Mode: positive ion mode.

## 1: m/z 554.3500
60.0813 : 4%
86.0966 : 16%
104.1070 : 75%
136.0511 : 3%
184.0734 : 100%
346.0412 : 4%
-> Small ions: 104.1070 C5H14NO+, 86.0966 C5H12N+. Tentative formulas, best first: C33H48NO6+ (88% of fragment height). tR 318 s.

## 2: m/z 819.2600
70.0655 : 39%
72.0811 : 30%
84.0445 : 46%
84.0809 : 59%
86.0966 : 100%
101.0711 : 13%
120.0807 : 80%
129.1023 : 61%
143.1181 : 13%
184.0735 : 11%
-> Small ions: 143.1181 C7H15N2O+, 120.0807 C8H10N+, 101.0711 C4H9N2O+, 86.0966 C5H12N+, 84.0809 C5H10N+, 84.0445 C4H6NO+, 72.0811 C4H10N+, 70.0655 C4H8N+. tR 318 s.

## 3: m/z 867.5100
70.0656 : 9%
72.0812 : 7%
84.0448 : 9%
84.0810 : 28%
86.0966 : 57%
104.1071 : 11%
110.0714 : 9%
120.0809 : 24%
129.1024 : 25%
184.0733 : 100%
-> Small ions: 120.0809 C8H10N+, 104.1071 C5H14NO+, 86.0966 C5H12N+, 84.0810 C5H10N+, 84.0448 C4H6NO+, 72.0812 C4H10N+, 70.0656 C4H8N+. tR 367 s.

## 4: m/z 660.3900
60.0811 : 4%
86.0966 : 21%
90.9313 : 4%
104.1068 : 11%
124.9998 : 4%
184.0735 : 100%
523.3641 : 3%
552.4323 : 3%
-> Best ion formula, uncertain: C33H59NO10P+. tR 371 s.
Fragment ions: m/z 86.0966 C5H12N+; m/z 104.1068 C5H14NO+; m/z 184.0735 C5H15NO4P+

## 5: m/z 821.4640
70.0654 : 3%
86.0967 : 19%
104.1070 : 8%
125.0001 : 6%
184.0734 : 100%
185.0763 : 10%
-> Small ions: 104.1070 C5H14NO+, 86.0967 C5H12N+. tR 371 s.

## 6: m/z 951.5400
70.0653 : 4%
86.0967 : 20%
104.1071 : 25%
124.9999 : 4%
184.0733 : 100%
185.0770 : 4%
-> Small ions: 104.1071 C5H14NO+, 86.0967 C5H12N+. tR 372 s.

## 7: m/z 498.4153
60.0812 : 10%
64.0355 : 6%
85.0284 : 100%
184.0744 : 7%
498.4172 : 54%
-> Tentatively the lipid CAR 22:1;O (C29H55NO5, [M+H]+). A better scan would help confirm this. tR 445 s.
Fragment ions: m/z 60.0812 C3H10N+; m/z 85.0284 C4H5O2+; m/z 498.4172 C29H56NO5+ precursor

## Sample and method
Species: Mus musculus
Acquired on: Q Exactive
Study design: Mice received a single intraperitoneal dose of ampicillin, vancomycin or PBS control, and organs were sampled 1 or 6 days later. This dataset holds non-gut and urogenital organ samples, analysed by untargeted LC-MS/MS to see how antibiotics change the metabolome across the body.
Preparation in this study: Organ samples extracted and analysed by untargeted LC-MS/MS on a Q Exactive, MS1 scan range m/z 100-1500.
This injection: sex: female
Data set: ABX 3D Mouse Plates 22-28
